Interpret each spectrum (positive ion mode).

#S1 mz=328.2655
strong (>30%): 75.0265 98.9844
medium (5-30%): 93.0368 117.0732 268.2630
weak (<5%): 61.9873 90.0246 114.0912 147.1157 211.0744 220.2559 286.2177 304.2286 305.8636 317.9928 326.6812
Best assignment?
Best ion formula, uncertain: C19H38NOS+. This ion alone may not settle the call. Much of the strong signal is not assigned to this ion. Elutes at 491 s.

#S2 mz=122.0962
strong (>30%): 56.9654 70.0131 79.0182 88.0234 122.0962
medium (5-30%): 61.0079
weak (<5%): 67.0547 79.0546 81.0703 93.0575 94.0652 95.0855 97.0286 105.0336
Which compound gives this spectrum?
Ion formula C8H12N+; adduct and structure open. This scan alone may not settle the call. Much of the strong signal is not assigned to this ion. Elutes at 502 s.

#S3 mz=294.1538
strong (>30%): 157.0492 [C7H9O4+ (loss of C5H15NO3)]
medium (5-30%): 115.0390 [C5H7O3+ (loss of C7H17NO4)] 129.0180 [C5H5O4+ (loss of C7H19NO3)] 133.0492 [C5H9O4+ (loss of C7H15NO3)]
weak (<5%): 95.0859 101.0599 105.0186 123.0805 139.0020 158.0531 171.1375 185.0447 203.0910
Best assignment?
Likely Triethyl citrate, CCOC(=O)CC(O)(CC(=O)OCC)C(=O)OCC (C12H20O7, [M+NH4]+). Class: Carboxylic acids and derivatives. Estimated probability 0.87. Elutes at 489 s.
Structure candidates for C12H20O7 [M+NH4]+, most likely first: Triethyl citrate, CCOC(=O)CC(O)(CC(=O)OCC)C(=O)OCC, p=0.87 | not listed, p=0.13

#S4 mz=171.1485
strong (>30%): 72.0449 [C3H6NO+ (loss of C6H13N)] 89.0712 [C3H9N2O+ (loss of C6H10)] 130.9662 171.1489 [C9H19N2O+ (precursor)]
medium (5-30%): 69.0705 [C5H9+ (loss of C4H10N2O)] 81.0701 [C6H9+ (loss of C3H10N2O)] 83.0859 [C6H11+ (loss of C3H8N2O)] 93.0702 [C7H9+ (loss of C2H10N2O)] 95.0857 [C7H11+ (loss of C2H8N2O)] 97.0648 [C6H9O+ (loss of C3H10N2)] 107.0853 [C8H11+ (loss of CH8N2O)] 111.0804 [C7H11O+ (loss of C2H8N2)] 125.0959 [C8H13O+ (loss of CH6N2)] 130.0076 135.1162 148.9771 153.0913 153.1271
Best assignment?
[M+H]+ of C9H18N2O; a weak lead is 3-Cyclohexyl-1,1-dimethylurea, CN(C)C(=O)NC1CCCCC1 or something close to it. Estimated probability 0.53. Elutes at 490 s.
Structure candidates for C9H18N2O [M+H]+, most likely first: 3-Cyclohexyl-1,1-dimethylurea, CN(C)C(=O)NC1CCCCC1, p=0.40 | not listed, p=0.60

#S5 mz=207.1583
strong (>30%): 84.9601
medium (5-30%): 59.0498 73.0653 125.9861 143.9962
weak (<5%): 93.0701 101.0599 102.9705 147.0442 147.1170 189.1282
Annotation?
Likely formula C10H22O4 ([M+H]+, ion C10H23O4+). Much of the strong signal is not assigned to this ion. Elutes at 490 s.

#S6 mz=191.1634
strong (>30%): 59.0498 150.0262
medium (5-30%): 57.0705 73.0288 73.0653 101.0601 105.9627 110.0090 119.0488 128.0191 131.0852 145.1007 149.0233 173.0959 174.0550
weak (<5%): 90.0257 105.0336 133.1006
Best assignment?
Best ion formula, uncertain: C10H23O3+. Much of the strong signal is not assigned to this ion. Elutes at 488 s.

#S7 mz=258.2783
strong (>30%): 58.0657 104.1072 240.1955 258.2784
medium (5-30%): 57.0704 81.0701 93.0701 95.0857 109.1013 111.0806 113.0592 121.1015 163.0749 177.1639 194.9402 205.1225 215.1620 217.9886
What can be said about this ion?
Best ion formula, uncertain: C16H36NO+. Elutes at 498 s.

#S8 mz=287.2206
strong (>30%): 69.0704 [C5H9+] 111.1168 [C8H15+ (loss of C8H16O4)] 119.0854 [C9H11+ (loss of C7H20O4)]
medium (5-30%): 63.0003 88.0761 91.0546 [C7H7+ (loss of C9H24O4)] 95.0494 [C6H7O+ (loss of C10H24O3)] 98.9843 106.0865 107.0492 [C7H7O+ (loss of C9H24O3)] 135.0801 [C9H11O+ (loss of C7H20O3)] 160.9767 268.2631
weak (<5%): 93.0702 [C7H9+ (loss of C9H22O4)] 99.0442 [C5H7O2+ (loss of C11H24O2)] 124.9994 219.0887 261.8958
What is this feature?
Likely 2,2,4-Trimethyl-1,3-pentadienol diisobutyrate, CC(C)C(=O)OCC(C)(C)C(OC(=O)C(C)C)C(C)C (C16H30O4, [M+H]+). Class: Carboxylic acids and derivatives. Estimated probability 0.79. Elutes at 488 s.
Structure candidates for C16H30O4 [M+H]+, most likely first: 2,2,4-Trimethyl-1,3-pentadienol diisobutyrate, CC(C)C(=O)OCC(C)(C)C(OC(=O)C(C)C)C(C)C, p=0.79 | not listed, p=0.21

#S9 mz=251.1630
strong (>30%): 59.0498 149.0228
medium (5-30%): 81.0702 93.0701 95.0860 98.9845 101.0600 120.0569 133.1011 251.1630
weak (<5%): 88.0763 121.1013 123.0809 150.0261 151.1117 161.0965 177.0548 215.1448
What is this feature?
Likely formula C15H22O3 ([M+H]+, ion C15H23O3+). Much of the strong signal is not assigned to this ion. Elutes at 501 s.

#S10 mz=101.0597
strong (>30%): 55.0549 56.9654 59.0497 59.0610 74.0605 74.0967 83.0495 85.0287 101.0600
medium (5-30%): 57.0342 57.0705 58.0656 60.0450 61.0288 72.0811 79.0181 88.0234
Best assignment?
Ion formula C5H9O2+; adduct and structure open. Possibly formed in the source. Elutes at 495 s.

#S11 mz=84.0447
strong (>30%): 84.0447 [C4H6NO+ (precursor)]
medium (5-30%): 56.0501 [C3H6N+ (loss of CO)]
weak (<5%): 53.0026 [C3HO+ (loss of CH5N)] 59.0223 75.9829
What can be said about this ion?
Best ion formula, uncertain: C4H6NO+. This scan alone may not settle the call. Estimated probability 0.81. Elutes at 489 s.

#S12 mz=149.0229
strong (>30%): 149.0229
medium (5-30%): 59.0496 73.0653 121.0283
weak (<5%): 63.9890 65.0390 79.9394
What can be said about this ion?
Ion formula C8H5O3+; adduct and structure open. Elutes at 500 s.

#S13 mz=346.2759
strong (>30%): 75.0265 [C3H7S+] 286.2185 [C16H32NOS+ (loss of C3H8O)] 304.2288 [C16H34NO2S+ (loss of C3H6)]
medium (5-30%): 93.0368 [C3H9OS+] 98.9843 107.0857 [C8H11+] 117.0729 [C6H13S+] 193.1580 211.0750 211.1689 [C13H23O2+ (loss of C6H17NS)] 275.2009 287.2208 305.2317
weak (<5%): 76.0260 125.0953 155.1064 230.2110 242.2280
What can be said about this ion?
Best ion formula, uncertain: C19H40NO2S+. This scan alone may not settle the call. Estimated probability 0.68. Elutes at 493 s.

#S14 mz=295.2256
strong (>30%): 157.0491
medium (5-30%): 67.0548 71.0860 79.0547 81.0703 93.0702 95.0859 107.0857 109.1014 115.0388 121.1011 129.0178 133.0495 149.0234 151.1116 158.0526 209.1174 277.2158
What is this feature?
Ion formula C18H31O3+; adduct and structure open. Much of the strong signal is not assigned to this ion. Elutes at 502 s.

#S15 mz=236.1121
strong (>30%): 159.0652 [C7H11O4+ (loss of C2H7NO2)]
medium (5-30%): 59.0499 [C3H7O+ (loss of C6H11NO5)] 79.0548 [C6H7+ (loss of C3H11NO6)] 89.0601 [C4H9O2+ (loss of C5H9NO4)] 97.0652 [C6H9O+ (loss of C3H9NO5)] 101.0602 [C5H9O2+ (loss of C4H9NO4)] 147.1165 151.0765 163.0051 213.9228 217.1942 219.1382
weak (<5%): 72.8830 74.0970
Annotation?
Likely triacetin, CC(=O)OCC(COC(C)=O)OC(C)=O (C9H14O6, [M+NH4]+). Class: Carboxylic acids and derivatives. Estimated probability 0.71. Elutes at 494 s.
Structure candidates for C9H14O6 [M+NH4]+, most likely first: triacetin, CC(=O)OCC(COC(C)=O)OC(C)=O, p=0.71 | 1,1-diacetyloxypropan-2-yl acetate, CC(=O)OC(C)C(OC(C)=O)OC(C)=O, p=0.06 | not listed, p=0.23

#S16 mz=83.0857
strong (>30%): 55.0549 [C4H7+ (loss of C2H4)] 56.0502
Which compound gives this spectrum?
Likely formula C6H12O ([M+H-H2O]+, ion C6H11+). This scan alone may not settle the call. Estimated probability 0.84. Elutes at 495 s.
Structure candidates for C6H12O [M+H-H2O]+, most likely first: 2-HEXEN-1-OL, CCCC=CCO, p=0.19 | Cyclohexanol, OC1CCCCC1, p=0.06 | 1-hexen-3-ol, C=CC(O)CCC, p=0.05 | not listed, p=0.70

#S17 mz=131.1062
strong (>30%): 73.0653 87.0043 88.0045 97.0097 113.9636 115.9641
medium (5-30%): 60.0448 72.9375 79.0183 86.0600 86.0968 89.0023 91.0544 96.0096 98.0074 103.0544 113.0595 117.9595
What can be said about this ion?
Likely formula C7H14O2 ([M+H]+, ion C7H15O2+). Much of the strong signal is not assigned to this ion. Elutes at 497 s.

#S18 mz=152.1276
strong (>30%): 73.0653 [C4H9O+ (*CCOCC)] 89.0600 [C4H9O2+ (loss of C2H9NO)] 135.1012 [C6H15O3+ (loss of NH3)]
medium (5-30%): 57.0342 [C3H5O+ (loss of C3H13NO2)] 59.0498 [C3H7O+ (loss of C3H11NO2)] 69.0341 [C4H5O+ (loss of C2H13NO2)] 93.0701 99.0442 107.0855 111.0441 117.0909 [C6H13O2+ (loss of H2O + NH3)]
weak (<5%): 71.0497 74.0685 88.0047 95.0493 111.0804 111.9685 125.0594
Which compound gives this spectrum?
Likely 2-(2-Ethoxyethoxy)ethanol, CCOCCOCCO (C6H14O3, [M+NH4]+). Estimated probability 0.77. Elutes at 492 s.
Structure candidates for C6H14O3 [M+NH4]+, most likely first: 2-(2-Ethoxyethoxy)ethanol, CCOCCOCCO, p=0.77 | not listed, p=0.23

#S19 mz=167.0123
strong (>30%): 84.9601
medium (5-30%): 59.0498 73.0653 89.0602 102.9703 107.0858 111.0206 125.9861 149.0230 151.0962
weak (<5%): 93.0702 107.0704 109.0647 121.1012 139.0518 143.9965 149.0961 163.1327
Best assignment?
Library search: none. Formula: undetermined. Fragments with one fitting formula: 59.0498 C3H7O+. Elutes at 501 s.

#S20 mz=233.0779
strong (>30%): 155.0706 [C8H11O3+ (loss of C3H3NaO)] 173.0805 [C8H13O4+ (loss of C3HNa)] 217.1064
medium (5-30%): 57.0704 [C4H9+ (loss of C7H5NaO4)] 69.0703 [C5H9+ (loss of C6H5NaO4)] 97.0649 [C6H9O+ (loss of C5H5NaO3)] 101.0600 [C5H9O2+ (loss of C6H5NaO2)] 111.0448 [C6H7O2+ (loss of C5H7NaO2)] 111.1170 123.0804 [C8H11O+ (loss of C3H3NaO3)] 127.1116 151.0752 [C9H11O2+ (loss of C2H3NaO2)] 171.1385 177.8090 215.1271 233.0795 [C11H14NaO4+ (precursor)]
weak (<5%): 114.1133
Best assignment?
Likely formula C11H14O4 ([M+Na]+, ion C11H14NaO4+). This ion alone may not settle the call. Estimated probability 0.87. Elutes at 495 s.

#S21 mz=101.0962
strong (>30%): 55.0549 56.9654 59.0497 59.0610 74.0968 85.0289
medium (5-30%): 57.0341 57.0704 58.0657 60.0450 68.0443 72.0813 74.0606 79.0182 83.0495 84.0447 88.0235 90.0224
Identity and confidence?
Best ion formula, uncertain: C6H13O+. This scan alone may not settle the call. Much of the strong signal is not assigned to this ion. Elutes at 500 s.

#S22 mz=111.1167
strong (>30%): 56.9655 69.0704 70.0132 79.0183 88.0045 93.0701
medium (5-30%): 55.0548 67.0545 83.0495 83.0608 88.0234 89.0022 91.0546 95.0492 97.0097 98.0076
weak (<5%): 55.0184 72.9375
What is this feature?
Ion formula C8H15+; adduct and structure open. This scan alone may not settle the call. Much of the strong signal is not assigned to this ion. Elutes at 500 s.

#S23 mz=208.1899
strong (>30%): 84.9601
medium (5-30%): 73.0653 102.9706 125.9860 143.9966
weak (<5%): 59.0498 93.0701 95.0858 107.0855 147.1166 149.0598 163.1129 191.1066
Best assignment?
Best ion formula, uncertain: C10H26NO3+. This scan alone may not settle the call. Much of the strong signal is not assigned to this ion. Elutes at 496 s.

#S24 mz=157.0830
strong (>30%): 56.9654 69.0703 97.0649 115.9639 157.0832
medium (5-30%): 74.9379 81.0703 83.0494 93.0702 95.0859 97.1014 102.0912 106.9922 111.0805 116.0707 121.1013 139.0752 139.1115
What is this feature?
Best ion formula, uncertain: C6H14NaO3+. This ion alone may not settle the call. Much of the strong signal is not assigned to this ion. Elutes at 499 s.

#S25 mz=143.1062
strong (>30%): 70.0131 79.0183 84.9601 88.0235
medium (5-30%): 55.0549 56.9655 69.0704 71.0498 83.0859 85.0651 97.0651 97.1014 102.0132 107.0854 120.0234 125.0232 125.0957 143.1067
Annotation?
Likely formula C8H14O2 ([M+H]+, ion C8H15O2+). Much of the strong signal is not assigned to this ion. Elutes at 488 s.

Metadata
The study covers: Bacteria, Fungi
Acquired on: Q Exactive Plus
Study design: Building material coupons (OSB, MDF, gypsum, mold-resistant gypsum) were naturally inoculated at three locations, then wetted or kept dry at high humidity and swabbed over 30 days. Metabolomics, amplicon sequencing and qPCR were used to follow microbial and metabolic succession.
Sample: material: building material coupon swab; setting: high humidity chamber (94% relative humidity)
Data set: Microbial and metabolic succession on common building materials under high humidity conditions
Keywords: metabolomics, built environment
Accession: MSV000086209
